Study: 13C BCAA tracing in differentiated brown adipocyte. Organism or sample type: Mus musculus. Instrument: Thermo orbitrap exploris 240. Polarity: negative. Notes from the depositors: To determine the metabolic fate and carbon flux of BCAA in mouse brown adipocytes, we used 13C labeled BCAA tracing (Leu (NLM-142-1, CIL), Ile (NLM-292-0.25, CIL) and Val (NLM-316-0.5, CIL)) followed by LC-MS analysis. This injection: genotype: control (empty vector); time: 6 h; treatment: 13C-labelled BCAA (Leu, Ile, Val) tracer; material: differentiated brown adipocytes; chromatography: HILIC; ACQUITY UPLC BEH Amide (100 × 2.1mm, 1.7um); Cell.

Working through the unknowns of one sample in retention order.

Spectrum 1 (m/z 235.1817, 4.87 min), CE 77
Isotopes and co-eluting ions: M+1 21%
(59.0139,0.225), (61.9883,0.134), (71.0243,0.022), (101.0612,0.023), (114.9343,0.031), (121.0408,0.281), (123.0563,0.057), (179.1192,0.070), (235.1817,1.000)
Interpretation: Neutral losses: C4H8 to 179.1192. Small ions: 123.0563 C6H7N2O-. No formula scored well. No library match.

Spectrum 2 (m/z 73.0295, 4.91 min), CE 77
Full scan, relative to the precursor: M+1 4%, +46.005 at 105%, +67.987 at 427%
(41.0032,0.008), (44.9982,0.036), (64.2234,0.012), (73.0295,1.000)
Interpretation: C3H5O2-; most likely C3H6O2 as [M-H]-. No structure assigned.
Candidates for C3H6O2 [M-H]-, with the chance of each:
propionate, CCC(=O)O, p=0.26
Hydroxyacetone, CC(=O)CO, p=0.08
Methyl acetate, COC(C)=O, p=0.05
not listed, p=0.61
Fragment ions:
73.0295 C3H5O2- (precursor)
44.9982 CHO2- loss of C2H4
41.0032 C2HO- loss of CH4O

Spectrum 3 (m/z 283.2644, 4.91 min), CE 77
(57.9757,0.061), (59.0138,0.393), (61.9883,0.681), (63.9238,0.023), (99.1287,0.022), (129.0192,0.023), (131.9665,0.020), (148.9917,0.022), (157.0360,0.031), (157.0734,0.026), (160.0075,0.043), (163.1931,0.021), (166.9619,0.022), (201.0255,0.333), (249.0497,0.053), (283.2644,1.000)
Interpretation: Tentative composition C18H35O2-. The spectrum may be mixed.

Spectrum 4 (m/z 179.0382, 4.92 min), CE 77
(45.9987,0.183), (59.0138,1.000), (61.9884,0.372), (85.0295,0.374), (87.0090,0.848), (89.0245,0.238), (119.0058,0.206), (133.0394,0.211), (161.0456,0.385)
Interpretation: Small ions: 89.0245 C3H5O3-, 87.0090 C3H3O3-, 85.0295 C4H5O2-, 59.0138 C2H3O2-. Possible markers: 89.0245 (lactate). No formula scored well. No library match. The spectrum may be mixed.

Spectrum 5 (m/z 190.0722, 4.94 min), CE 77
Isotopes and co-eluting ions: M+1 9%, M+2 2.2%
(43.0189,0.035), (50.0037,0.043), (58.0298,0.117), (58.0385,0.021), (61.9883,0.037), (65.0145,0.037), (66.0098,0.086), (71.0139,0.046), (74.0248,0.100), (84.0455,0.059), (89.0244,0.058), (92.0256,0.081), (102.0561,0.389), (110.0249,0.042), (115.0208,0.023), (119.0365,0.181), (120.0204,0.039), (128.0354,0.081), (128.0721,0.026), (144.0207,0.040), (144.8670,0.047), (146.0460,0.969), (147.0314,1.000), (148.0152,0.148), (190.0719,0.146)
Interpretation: Composition C7H12NO5-; not identified further. Class: Carboxylic acids and derivatives.
Fragment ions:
190.0719 C7H12NO5- (precursor)
146.0460 C5H8NO4- loss of C2H4O
128.0354 C5H6NO3- loss of C2H6O2
110.0249 C5H4NO2- loss of C2H8O3
102.0561 C4H8NO2- loss of C3H4O3
89.0244 C3H5O3-
84.0455 C4H6NO-
74.0248 C2H4NO2-
71.0139 C3H3O2-
58.0298 C2H4NO-
50.0037 C3N-

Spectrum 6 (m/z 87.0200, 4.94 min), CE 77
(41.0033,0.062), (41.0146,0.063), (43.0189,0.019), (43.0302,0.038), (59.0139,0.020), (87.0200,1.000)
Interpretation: Composition C2H3N2O2-; not identified further.

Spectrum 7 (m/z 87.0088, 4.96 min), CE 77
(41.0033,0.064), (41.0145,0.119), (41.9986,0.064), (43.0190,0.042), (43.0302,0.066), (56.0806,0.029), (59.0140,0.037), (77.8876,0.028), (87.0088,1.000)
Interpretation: Composition C3H3O3-; not identified further. The spectrum may be mixed.

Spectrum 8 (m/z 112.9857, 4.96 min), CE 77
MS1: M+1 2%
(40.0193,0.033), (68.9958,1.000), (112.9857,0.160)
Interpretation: Likely Trifluoroacetic acid, O=C(O)C(F)(F)F (C2HF3O2, [M-H]-). Class: Carboxylic acids and derivatives.
Candidates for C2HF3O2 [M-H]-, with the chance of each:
Trifluoroacetic acid, O=C(O)C(F)(F)F, p=0.82
not listed, p=0.18
Fragment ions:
112.9857 C2F3O2- (precursor)
68.9958 CF3- loss of CO2

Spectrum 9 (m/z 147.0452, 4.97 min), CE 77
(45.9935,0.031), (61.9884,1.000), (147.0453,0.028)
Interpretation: Tentative composition C9H7O2-. Much of the strong signal is not assigned to this ion. The spectrum may be mixed.

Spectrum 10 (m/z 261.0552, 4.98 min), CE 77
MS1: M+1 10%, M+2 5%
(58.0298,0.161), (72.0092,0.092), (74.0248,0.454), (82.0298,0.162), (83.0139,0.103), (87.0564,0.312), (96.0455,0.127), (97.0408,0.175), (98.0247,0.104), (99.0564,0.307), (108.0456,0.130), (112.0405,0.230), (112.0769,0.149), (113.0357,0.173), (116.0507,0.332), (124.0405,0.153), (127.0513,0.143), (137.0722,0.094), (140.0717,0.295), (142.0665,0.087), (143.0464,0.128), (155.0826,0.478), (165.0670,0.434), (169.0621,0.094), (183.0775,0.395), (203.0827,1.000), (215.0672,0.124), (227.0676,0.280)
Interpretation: C9H13N2O5S-; most likely C9H14N2O5S as [M-H]-. No structure assigned. Class: Carboxylic acids and derivatives.
Candidates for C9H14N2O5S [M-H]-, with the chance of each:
O=CCCC(=O)NC(CS)C(=O)NCC(=O)O (in silico), p=0.18
not listed, p=0.82
Fragment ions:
227.0676 C9H11N2O5- loss of H2S
215.0672 C8H11N2O5- loss of CH2S
183.0775 C8H11N2O3- loss of CH2O2S
169.0621 C7H9N2O3- loss of C2H4O2S
165.0670 C8H9N2O2- loss of CH4O3S
155.0826 C7H11N2O2-
143.0464 C5H7N2O3-
140.0717 C7H10NO2-
137.0722 C7H9N2O-
127.0513 C5H7N2O2-
124.0405 C6H6NO2-
116.0507 C8H6N-
113.0357 C4H5N2O2-
112.0769 C6H10NO-
112.0405 C5H6NO2-
108.0456 C6H6NO-
99.0564 C4H7N2O-
98.0247 C4H4NO2-
97.0408 C4H5N2O-
96.0455 C5H6NO-
87.0564 C3H7N2O-
83.0139 C4H3O2-
82.0298 C4H4NO-
74.0248 C2H4NO2-
72.0092 C2H2NO2-
58.0298 C2H4NO-

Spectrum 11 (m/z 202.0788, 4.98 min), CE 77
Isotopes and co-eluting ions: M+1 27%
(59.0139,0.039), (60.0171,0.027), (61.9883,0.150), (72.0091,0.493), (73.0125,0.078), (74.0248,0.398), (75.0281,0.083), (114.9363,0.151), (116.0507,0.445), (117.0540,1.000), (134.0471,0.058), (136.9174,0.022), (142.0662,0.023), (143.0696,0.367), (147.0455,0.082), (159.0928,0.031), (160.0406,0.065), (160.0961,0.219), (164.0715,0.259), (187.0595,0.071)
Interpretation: No formula scored well. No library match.

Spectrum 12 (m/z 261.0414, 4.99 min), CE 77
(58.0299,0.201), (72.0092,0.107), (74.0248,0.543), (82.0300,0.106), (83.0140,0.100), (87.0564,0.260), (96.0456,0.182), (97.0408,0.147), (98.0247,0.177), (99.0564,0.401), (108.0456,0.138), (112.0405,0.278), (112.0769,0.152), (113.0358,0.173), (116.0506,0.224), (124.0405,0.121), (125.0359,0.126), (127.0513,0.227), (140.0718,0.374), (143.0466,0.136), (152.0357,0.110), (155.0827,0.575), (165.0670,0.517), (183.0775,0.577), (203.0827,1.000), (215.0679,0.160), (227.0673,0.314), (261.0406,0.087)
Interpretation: Small ions: 143.0466 C5H7N2O3-, 127.0513 C5H7N2O2-, 125.0359 C5H5N2O2-, 124.0405 C6H6NO2-, 113.0358 C4H5N2O2-, 112.0769 C6H10NO-, 112.0405 C5H6NO2-, 108.0456 C6H6NO-, 99.0564 C4H7N2O-, 98.0247 C4H4NO2-, 97.0408 C4H5N2O-, 96.0456 C5H6NO-, 87.0564 C3H7N2O-, 83.0140 C4H3O2-, 82.0300 C4H4NO-, 74.0248 C2H4NO2-, 72.0092 C2H2NO2-, 58.0299 C2H4NO-. Possible markers: 74.0248 (glycinate). No formula scored well. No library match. The spectrum may be mixed.

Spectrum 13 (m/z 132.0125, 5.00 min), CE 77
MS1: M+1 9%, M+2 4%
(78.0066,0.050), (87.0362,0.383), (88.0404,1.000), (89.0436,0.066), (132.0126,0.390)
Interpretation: Tentative composition C4H6NO2S-.
Fragment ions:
132.0126 C4H6NO2S- (precursor)
88.0404 C3H6NO2- loss of CS

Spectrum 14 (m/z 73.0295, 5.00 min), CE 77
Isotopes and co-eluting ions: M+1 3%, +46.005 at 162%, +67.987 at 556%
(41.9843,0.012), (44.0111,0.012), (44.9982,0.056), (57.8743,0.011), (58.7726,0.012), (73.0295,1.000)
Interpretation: Composition C3H5O2-; not identified further.
Candidates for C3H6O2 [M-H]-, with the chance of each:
propionate, CCC(=O)O, p=0.28
not listed, p=0.72
Fragment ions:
73.0295 C3H5O2- (precursor)
44.9982 CHO2- loss of C2H4

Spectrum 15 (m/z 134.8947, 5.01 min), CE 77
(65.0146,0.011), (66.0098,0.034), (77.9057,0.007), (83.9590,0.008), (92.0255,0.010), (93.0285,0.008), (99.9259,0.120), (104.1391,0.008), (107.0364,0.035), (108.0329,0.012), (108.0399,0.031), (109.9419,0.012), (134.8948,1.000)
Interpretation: No formula scored well. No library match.

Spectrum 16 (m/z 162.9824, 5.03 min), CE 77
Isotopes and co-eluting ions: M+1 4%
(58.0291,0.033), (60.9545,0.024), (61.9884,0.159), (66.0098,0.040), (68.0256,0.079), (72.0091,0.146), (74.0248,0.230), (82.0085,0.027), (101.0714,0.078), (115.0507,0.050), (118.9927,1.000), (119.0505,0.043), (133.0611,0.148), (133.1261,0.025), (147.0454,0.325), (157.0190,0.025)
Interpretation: Tentative composition C3F5O2-. Much of the strong signal is not assigned to this ion.

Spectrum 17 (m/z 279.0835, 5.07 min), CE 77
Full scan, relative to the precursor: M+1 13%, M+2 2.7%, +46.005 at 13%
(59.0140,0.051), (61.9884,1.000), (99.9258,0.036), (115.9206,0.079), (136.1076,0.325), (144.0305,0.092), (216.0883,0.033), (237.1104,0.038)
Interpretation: Tentative composition C9H15N2O8-.
Fragment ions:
144.0305 C5H6NO4-
59.0140 C2H3O2-

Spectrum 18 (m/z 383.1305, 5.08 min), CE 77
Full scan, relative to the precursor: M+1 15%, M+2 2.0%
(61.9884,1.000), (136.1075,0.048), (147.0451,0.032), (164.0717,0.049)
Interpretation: Tentative formulas, best first: C13H23N2O11- (score 0.83, explains 82%). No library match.

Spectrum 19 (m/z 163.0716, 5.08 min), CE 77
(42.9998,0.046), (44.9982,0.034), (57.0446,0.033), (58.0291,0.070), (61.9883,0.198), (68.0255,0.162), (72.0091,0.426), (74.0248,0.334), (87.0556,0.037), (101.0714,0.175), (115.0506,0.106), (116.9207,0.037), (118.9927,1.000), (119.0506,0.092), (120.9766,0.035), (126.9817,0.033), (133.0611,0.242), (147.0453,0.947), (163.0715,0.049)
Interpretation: Neutral losses: C3H9NO2 to 72.0091. Small ions: 74.0248 C2H4NO2-, 72.0091 C2H2NO2-, 68.0255 C2H2N3-. Possible markers: 74.0248 (glycinate). No formula scored well. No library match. The spectrum may be mixed.
